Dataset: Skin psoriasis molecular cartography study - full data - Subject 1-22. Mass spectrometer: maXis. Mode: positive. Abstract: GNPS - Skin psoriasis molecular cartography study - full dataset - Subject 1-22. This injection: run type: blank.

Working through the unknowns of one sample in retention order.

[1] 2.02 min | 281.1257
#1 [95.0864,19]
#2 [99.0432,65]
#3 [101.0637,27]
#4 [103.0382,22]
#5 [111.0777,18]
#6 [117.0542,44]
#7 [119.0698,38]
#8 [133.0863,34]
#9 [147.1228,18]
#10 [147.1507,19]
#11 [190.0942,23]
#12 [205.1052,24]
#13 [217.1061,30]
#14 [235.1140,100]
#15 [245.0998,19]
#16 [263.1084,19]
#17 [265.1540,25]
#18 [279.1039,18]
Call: Neutral losses: C6H12O6 to 101.0637. Low-mass fragments fit 147.1228 C5H15N4O+, 133.0863 C6H13O3+, 119.0698 C5H11O3+, 117.0542 C5H9O3+, 103.0382 C4H7O3+, 95.0864 C7H11+. No formula scored well. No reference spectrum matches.

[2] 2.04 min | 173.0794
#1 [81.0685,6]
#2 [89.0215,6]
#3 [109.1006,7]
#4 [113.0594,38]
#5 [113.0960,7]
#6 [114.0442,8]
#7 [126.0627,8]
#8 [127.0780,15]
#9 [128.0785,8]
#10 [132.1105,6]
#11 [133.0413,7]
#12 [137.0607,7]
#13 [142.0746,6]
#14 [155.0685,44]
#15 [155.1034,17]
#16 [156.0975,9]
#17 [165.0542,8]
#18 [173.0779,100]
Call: Neutral losses: H2O to 155.0685, C2H4O2 to 113.0594. No formula scored well. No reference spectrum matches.

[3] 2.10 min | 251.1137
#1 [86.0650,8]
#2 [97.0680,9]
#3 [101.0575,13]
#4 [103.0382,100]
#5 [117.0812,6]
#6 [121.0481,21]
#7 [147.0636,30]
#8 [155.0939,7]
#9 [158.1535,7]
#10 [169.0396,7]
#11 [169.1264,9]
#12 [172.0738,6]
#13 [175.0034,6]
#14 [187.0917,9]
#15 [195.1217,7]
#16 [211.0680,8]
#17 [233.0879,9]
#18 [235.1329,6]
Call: Low-mass fragments fit 103.0382 C4H7O3+. Tentative formulas, best first: C11H15N4O3+ 0.23. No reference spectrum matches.

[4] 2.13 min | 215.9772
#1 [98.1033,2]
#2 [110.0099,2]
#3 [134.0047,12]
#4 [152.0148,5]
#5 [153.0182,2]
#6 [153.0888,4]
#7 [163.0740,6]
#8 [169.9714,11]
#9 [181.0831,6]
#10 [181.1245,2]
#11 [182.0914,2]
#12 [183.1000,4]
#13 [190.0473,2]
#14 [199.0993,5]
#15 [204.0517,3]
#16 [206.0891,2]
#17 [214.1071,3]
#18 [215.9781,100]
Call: [M+H]+ of C7H5NO3S2; best candidate, uncertain: 2-Benzothiazolesulfonic acid, O=S(=O)(O)c1nc2ccccc2s1.

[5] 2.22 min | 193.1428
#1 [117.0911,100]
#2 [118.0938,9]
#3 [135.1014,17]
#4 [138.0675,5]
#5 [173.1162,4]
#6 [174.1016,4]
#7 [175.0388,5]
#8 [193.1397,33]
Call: Ion formula probably C9H21O4+. This scan alone may not settle the call. (p = 0.79).
Fragment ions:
135.1014: C6H15O3+
117.0911: C6H13O2+

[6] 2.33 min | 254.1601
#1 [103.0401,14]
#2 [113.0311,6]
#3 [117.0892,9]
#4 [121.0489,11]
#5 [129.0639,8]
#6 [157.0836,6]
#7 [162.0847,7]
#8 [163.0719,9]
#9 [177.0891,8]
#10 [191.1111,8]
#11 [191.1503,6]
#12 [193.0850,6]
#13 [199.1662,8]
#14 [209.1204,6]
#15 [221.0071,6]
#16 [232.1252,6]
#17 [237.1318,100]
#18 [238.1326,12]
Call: Ion formula probably C10H24NO6+. This ion alone may not settle the call. (p = 0.81).
Fragment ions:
237.1318: C10H21O6+
121.0489: C4H9O4+

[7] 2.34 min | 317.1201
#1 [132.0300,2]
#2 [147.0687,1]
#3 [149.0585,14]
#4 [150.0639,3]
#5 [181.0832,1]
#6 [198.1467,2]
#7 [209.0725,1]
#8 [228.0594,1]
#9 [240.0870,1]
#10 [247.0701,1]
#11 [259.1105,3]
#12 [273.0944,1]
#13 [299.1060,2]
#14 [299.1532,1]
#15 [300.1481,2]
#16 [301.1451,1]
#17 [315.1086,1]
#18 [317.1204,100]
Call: Ion formula probably C14H21O8+. This scan alone may not settle the call. (p = 0.79).
Fragment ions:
317.1204: C14H21O8+ (precursor)
149.0585: C9H9O2+

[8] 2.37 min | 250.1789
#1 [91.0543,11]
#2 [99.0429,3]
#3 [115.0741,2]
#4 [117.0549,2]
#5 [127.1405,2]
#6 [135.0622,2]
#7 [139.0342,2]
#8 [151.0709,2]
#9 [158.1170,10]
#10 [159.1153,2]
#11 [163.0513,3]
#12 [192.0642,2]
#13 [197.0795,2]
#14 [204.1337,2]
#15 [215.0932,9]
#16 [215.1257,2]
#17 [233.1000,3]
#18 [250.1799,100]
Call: Ion formula probably C15H24NO2+.

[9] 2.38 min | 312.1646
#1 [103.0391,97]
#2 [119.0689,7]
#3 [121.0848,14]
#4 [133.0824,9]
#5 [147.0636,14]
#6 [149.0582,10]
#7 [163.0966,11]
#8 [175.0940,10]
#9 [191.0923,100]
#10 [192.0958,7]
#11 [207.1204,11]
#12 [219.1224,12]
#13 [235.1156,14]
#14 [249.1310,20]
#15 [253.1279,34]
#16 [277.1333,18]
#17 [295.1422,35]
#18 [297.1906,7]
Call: Ion C12H26NO8+, likely [M+NH4]+ of C12H22O8; structure open. Class: Carboxylic acids and derivatives. (p = 0.89).
Chance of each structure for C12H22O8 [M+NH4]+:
O=CCOCCOCCOCCOCCOCC(=O)O, p=30%
CC(=O)OCCOCCOCCOCCOCC(=O)O, p=7%
other, p=63%
Fragment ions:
253.1279: C10H21O7+
235.1156: C10H19O6+
219.1224: C10H19O5+
191.0923: C8H15O5+
163.0966: C7H15O4+
121.0848: C5H13O3+
103.0391: C4H7O3+

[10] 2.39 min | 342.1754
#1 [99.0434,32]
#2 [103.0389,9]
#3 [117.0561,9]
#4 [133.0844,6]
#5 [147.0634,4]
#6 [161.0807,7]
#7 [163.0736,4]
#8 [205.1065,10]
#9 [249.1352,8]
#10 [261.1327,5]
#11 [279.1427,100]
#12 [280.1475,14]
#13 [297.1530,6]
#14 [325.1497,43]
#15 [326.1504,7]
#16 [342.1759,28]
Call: Ion C13H28NO9+, likely [M+NH4]+ of C13H24O9; structure open. (p = 0.81).
Fragment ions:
342.1759: C13H28NO9+ (precursor)
325.1497: C13H25O9+
297.1530: C12H25O8+
279.1427: C12H23O7+
261.1327: C12H21O6+
205.1065: C9H17O5+
161.0807: C7H13O4+
103.0389: C4H7O3+
99.0434: C5H7O2+

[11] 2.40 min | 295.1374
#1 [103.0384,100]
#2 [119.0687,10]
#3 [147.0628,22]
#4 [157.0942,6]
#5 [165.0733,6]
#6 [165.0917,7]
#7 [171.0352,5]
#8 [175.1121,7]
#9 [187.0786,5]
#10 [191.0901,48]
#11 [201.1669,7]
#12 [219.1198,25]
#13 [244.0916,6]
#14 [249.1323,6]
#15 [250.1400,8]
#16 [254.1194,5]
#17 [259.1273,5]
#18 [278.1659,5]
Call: Ion formula probably C12H23O8+. This ion alone may not settle the call. (p = 0.51).
Fragment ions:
249.1323: C11H21O6+
191.0901: C8H15O5+
165.0917: C10H13O2+
103.0384: C4H7O3+

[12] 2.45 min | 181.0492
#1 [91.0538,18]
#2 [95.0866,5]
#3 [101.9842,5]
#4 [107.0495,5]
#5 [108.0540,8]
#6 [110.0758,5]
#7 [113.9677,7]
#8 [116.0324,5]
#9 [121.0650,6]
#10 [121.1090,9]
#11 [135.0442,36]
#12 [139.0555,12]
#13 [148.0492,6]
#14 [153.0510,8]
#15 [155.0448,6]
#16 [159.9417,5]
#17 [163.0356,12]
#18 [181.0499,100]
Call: Ion C9H9O4+, likely [M+H]+ of C9H8O4; structure open.

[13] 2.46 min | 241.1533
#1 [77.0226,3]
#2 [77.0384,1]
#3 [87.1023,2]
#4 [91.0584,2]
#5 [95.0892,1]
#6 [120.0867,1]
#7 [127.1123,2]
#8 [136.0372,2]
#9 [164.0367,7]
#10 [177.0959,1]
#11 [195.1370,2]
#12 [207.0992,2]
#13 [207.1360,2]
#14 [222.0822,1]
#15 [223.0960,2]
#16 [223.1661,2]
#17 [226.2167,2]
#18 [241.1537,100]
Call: Low-mass fragments fit 127.1123 C8H15O+, 77.0384 C6H5+, 77.0226 C2H5O3+. No formula scored well. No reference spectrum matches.

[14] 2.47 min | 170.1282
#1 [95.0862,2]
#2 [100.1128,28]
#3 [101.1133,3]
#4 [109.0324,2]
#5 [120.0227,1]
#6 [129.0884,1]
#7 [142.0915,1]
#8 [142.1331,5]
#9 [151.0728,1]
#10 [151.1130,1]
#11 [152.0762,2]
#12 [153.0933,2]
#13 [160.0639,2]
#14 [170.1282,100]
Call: Neutral losses: CO to 142.1331. Low-mass fragments fit 142.1331 C7H16N3+, 100.1128 C6H14N+, 95.0862 C7H11+. Tentative formulas, best first: C8H16N3O+ 0.19. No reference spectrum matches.

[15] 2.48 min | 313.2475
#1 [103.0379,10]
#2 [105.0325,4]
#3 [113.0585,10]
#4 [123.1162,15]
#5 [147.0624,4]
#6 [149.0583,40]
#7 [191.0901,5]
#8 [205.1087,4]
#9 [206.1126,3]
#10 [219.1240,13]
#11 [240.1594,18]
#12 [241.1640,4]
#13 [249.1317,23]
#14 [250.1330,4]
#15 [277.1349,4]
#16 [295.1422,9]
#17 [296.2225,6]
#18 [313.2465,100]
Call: Neutral losses: NH3 to 296.2225. Low-mass fragments fit 123.1162 C9H15+, 103.0379 C4H7O3+. No formula scored well. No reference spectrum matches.

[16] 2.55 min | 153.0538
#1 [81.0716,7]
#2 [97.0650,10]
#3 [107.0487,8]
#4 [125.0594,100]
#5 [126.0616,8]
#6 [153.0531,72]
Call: Ion C8H9O3+, likely [M+H]+ of C8H8O3; structure open. This scan alone may not settle the call. (p = 0.85).
Fragment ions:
153.0531: C8H9O3+ (precursor)
125.0594: C7H9O2+
107.0487: C7H7O+
97.0650: C6H9O+

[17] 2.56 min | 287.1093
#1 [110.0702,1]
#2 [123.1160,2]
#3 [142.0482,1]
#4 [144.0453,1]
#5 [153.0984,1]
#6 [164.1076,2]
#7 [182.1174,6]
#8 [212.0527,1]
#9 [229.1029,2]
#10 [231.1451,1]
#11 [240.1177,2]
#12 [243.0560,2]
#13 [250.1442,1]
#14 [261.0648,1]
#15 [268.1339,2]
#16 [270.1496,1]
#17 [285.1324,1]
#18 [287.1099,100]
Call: No formula scored well. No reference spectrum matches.

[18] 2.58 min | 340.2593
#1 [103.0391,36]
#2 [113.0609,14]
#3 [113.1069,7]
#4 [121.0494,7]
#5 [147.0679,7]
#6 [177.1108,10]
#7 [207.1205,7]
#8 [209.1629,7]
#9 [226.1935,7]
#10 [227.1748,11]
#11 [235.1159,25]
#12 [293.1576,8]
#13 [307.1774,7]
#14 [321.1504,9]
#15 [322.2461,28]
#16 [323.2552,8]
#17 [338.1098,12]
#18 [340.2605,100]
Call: Low-mass fragments fit 113.1069 C6H13N2+, 113.0609 C6H9O2+, 103.0391 C4H7O3+. No formula scored well. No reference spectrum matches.

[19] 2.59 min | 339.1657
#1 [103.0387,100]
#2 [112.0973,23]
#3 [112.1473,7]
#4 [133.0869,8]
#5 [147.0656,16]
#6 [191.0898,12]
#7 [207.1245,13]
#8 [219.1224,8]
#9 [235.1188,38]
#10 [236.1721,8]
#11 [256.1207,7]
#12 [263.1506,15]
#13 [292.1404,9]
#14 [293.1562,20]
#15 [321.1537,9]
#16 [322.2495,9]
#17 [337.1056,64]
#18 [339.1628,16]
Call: Ion C14H27O9+, likely [M+H]+ of C14H26O9; structure open. (p = 0.85).
Fragment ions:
339.1628: C14H27O9+ (precursor)
321.1537: C14H25O8+
263.1506: C12H23O6+
235.1188: C10H19O6+
219.1224: C10H19O5+
191.0898: C8H15O5+
147.0656: C6H11O4+
133.0869: C6H13O3+
103.0387: C4H7O3+

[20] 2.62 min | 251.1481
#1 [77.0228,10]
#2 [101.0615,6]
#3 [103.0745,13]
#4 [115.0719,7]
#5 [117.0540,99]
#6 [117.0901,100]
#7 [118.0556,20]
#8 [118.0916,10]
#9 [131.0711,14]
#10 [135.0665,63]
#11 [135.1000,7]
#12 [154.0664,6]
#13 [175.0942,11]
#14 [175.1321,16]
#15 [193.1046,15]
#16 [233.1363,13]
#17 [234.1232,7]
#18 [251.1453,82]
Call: Neutral losses: H2O to 233.1363. Low-mass fragments fit 117.0540 C5H9O3+, 77.0228 C2H5O3+. Tentative formulas, best first: C10H20N4NaO2+ 0.14. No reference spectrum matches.

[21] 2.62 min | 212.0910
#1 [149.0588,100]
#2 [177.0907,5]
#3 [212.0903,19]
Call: Ion formula C10H14NO4+; adduct and structure open. This scan alone may not settle the call. (p = 0.96).
Fragment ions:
212.0903: C10H14NO4+ (precursor)
149.0588: C9H9O2+

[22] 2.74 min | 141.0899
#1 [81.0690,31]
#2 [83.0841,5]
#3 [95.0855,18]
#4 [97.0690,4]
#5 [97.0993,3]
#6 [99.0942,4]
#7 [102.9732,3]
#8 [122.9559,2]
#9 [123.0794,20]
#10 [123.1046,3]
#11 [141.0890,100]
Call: Neutral losses: H2O to 123.0794, CH2O2 to 95.0855, C2H4O2 to 81.0690. Tentative formulas, best first: C8H13O2+ 0.90. If C8H13O2+: assigned ions: 123.0794 C8H11O+, 95.0855 C7H11+, 81.0690 C6H9+. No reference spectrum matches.

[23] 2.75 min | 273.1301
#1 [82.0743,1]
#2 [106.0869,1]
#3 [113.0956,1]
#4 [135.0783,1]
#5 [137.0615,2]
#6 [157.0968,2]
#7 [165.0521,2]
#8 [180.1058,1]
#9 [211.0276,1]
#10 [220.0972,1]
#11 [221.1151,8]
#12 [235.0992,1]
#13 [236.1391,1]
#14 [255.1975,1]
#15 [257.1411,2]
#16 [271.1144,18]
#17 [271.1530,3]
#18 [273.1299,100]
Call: Ion formula probably C11H22NaO6+. This ion alone may not settle the call.

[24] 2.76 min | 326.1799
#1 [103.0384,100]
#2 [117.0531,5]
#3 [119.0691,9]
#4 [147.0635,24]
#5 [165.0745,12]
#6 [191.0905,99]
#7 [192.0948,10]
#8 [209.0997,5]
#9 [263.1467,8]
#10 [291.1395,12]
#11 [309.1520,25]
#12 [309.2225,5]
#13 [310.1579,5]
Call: Neutral losses: NH3 to 309.1520. Tentative formulas, best first: C13H28NO8+ 0.71. Top candidate: [M+NH4]+ of C13H24O8. If C13H28NO8+: fragments: 309.1520 C13H25O8+, 263.1467 C12H23O6+, 191.0905 C8H15O5+, 165.0745 C6H13O5+, 119.0691 C5H11O3+, 103.0384 C4H7O3+. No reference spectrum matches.

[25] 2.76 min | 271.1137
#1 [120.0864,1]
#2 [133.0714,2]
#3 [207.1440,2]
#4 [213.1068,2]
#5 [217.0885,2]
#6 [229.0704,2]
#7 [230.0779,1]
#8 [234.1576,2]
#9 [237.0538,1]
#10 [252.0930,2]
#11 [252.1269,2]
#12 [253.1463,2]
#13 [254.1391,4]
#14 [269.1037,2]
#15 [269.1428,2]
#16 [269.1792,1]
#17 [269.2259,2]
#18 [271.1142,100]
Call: Ion formula probably C11H20NaO6+. This ion alone may not settle the call.
